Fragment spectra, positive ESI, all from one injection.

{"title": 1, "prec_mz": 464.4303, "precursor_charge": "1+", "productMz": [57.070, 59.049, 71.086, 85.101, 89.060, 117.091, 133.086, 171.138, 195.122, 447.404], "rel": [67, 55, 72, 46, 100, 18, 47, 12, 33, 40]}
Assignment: [M+NH4]+ of C26H54O5; a weak lead is 2-[2-[2-(2-octadecoxyethoxy)ethoxy]ethoxy]ethanol, CCCCCCCCCCCCCCCCCCOCCOCCOCCOCCO or something close to it. Likely class: Organooxygen compounds. Retention 569 s.
Possible structures for C26H54O5 [M+NH4]+ (probability): 2-[2-[2-(2-octadecoxyethoxy)ethoxy]ethoxy]ethanol, CCCCCCCCCCCCCCCCCCOCCOCCOCCOCCO 42%; other 58%
Annotated peaks: 57.070: C4H9+; 59.049: C3H7O+; 71.086: C5H11+; 85.101: C6H13+; 117.091: C6H13O2+; 171.138: C10H19O2+; 195.122: C8H19O5+; 447.404: C26H55O5+ (NH3 lost)

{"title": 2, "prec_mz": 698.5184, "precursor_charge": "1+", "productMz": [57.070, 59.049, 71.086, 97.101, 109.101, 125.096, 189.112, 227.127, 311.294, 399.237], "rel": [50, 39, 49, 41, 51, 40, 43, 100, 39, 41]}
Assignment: Ion formula probably C39H72NO9+. Retention 570 s.
Annotated peaks: 57.070: C4H9+; 59.049: C3H7O+; 71.086: C5H11+; 97.101: C7H13+; 109.101: C8H13+; 125.096: C8H13O+; 189.112: C9H17O4+; 227.127: C12H19O4+; 311.294: C20H39O2+; 399.237: C21H35O7+

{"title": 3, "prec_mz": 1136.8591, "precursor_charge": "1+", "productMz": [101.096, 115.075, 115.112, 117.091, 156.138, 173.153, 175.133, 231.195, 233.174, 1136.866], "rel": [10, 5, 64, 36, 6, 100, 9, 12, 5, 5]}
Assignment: Fragments with one fitting formula: 173.153 C10H21O2+, 156.138 C9H18NO+, 117.091 C6H13O2+, 115.112 C7H15O+, 115.075 C6H11O2+, 101.096 C6H13O+. No formula scored well. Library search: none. Retention 571 s.

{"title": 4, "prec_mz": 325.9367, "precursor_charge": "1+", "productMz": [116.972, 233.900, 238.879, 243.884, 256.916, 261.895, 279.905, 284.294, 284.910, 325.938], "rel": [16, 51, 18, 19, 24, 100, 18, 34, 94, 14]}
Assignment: Likely inorganic or metal-containing ion. Retention 571 s.

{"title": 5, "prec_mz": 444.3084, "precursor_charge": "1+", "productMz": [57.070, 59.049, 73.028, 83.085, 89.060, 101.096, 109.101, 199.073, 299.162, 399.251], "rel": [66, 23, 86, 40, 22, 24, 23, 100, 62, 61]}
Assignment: Ion C20H47NO7P+, likely [M+NH4]+ of C20H43O7P; structure open. Retention 574 s.
Annotated peaks: 57.070: C4H9+; 59.049: C3H7O+; 73.028: C3H5O2+; 83.085: C6H11+; 89.060: C4H9O2+; 101.096: C6H13O+; 109.101: C8H13+; 199.073: C6H16O5P+; 299.162: C12H28O6P+ (C8H19NO lost); 399.251: C18H40O7P+ (C2H7N lost)

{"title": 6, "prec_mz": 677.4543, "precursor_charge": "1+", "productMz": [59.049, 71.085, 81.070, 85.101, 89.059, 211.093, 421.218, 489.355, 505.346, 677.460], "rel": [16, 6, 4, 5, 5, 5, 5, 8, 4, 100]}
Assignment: Fragments with one fitting formula: 89.059 C4H9O2+, 85.101 C6H13+, 81.070 C6H9+, 71.085 C5H11+, 59.049 C3H7O+. Often a marker: 89.059 (polyethylene glycol unit); isomers are possible. No formula scored well. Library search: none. Retention 575 s.

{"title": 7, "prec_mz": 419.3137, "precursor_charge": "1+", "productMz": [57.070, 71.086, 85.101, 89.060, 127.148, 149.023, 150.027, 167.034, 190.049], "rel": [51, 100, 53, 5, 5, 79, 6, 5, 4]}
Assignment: Ion C26H43O4+, likely [M+H]+ of C26H42O4; structure open. Retention 576 s.
Possible structures for C26H42O4 [M+H]+ (probability): Diisononyl phthalate, CC(C)CCCCCCOC(=O)c1ccccc1C(=O)OCCCCCCC(C)C 30%; Bis(3,5,5-trimethylhexyl) phthalate, CC(CCOC(=O)c1ccccc1C(=O)OCCC(C)CC(C)(C)C)CC(C)(C)C 5%; bis(2,4-dimethylheptyl) benzene-1,2-dicarboxylate, CCCC(C)CC(C)COC(=O)c1ccccc1C(=O)OCC(C)CC(C)CCC 3%; other 62%
Annotated peaks: 57.070: C4H9+; 71.086: C5H11+; 85.101: C6H13+; 127.148: C9H19+; 149.023: C8H5O3+; 167.034: C8H7O4+

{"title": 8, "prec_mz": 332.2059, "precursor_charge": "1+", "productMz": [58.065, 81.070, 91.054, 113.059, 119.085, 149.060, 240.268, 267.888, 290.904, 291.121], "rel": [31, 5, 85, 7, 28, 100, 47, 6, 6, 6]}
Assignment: Ion formula probably C16H30NO6+. The call may need more than this one scan. Retention 576 s.
Annotated peaks: 58.065: C3H8N+; 81.070: C6H9+; 91.054: C7H7+; 113.059: C6H9O2+; 119.085: C9H11+; 149.060: C9H9O2+ (C7H21NO4 lost)

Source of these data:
Source given for the study: built environment
MS platform: Q Exactive
Run details: extract: 50% ethanol; method: C18 positive ESI Q Exactive Plus; surface location: floor_addIfOfficeOrLab; material: cloth surface swab; setting: office building
Study: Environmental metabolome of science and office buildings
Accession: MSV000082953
